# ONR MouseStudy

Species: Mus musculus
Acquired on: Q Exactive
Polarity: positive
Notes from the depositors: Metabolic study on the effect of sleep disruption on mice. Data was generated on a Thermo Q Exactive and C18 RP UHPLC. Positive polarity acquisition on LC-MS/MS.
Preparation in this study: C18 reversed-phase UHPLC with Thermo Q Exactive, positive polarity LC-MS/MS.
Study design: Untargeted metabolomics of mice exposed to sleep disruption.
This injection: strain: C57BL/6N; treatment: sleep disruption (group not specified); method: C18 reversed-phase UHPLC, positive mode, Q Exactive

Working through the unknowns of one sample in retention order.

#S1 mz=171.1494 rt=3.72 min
strong (>30%): 72.0447 [C3H6NO+ (C6H13N lost)] 88.9526 89.0710 [C3H9N2O+ (C6H10 lost)] 100.1120 [C6H14N+ (C3H5NO lost)] 130.0611 142.1464 148.9769 171.1491 [C9H19N2O+ (precursor)]
medium (5-30%): 113.1071 [C6H13N2+ (C3H6O lost)] 130.9663
Annotation: Likely formula C9H18N2O ([M+H]+, ion C9H19N2O+). Estimated probability 0.80.
Candidates for C9H18N2O [M+H]+, with the chance of each: 2-amino-N-cyclohexylpropanamide, CC(N)C(=O)NC1CCCCC1 (25%); 1-Cyclohexyl-3-ethylurea, CCNC(=O)NC1CCCCC1 (12%); none of these (63%)

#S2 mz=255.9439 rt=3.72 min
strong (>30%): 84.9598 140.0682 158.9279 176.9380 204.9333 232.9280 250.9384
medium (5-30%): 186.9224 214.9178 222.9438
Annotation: Likely inorganic or metal-containing ion. Estimated probability 0.80.

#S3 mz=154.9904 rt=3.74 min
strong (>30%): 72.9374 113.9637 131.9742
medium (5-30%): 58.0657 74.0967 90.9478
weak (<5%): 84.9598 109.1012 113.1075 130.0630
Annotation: Likely inorganic or metal-containing ion. Estimated probability 0.80.

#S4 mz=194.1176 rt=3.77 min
strong (>30%): 135.0440 [C8H7O2+ (C3H9N lost)] 194.1175 [C11H16NO2+ (precursor)]
medium (5-30%): 58.0656 [C3H8N+]
weak (<5%): 89.0600 107.0492 [C7H7O+ (C4H9NO lost)] 136.0472 170.9730 177.0544
Annotation: [M]+ of C11H16NO2; best candidate, uncertain: (4-carboxyphenyl)methyl-trimethylazanium, C[N+](C)(C)Cc1ccc(C(=O)O)cc1. Estimated probability 0.57.
Candidates for C11H16NO2 [M]+, with the chance of each: (4-carboxyphenyl)methyl-trimethylazanium, C[N+](C)(C)Cc1ccc(C(=O)O)cc1 (57%); (3-carboxyphenyl)methyl-trimethylazanium, C[N+](C)(C)Cc1cccc(C(=O)O)c1 (6%); none of these (37%)

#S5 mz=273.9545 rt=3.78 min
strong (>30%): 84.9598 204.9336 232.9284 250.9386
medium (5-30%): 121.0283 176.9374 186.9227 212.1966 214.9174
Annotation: Likely inorganic or metal-containing ion. Estimated probability 0.80.

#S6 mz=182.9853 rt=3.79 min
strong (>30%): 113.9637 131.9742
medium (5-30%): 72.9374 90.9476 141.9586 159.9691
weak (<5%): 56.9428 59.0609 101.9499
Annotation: Likely inorganic or metal-containing ion. Estimated probability 0.80.

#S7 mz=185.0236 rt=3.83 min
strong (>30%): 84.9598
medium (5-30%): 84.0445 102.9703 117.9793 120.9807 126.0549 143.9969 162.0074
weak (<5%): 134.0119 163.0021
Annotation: Likely calcium adduct ion: CaC5H9N2O3+. Estimated probability 0.93.

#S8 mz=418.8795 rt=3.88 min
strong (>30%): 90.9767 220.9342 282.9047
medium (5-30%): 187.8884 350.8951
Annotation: Likely inorganic or metal-containing ion. Estimated probability 0.80.
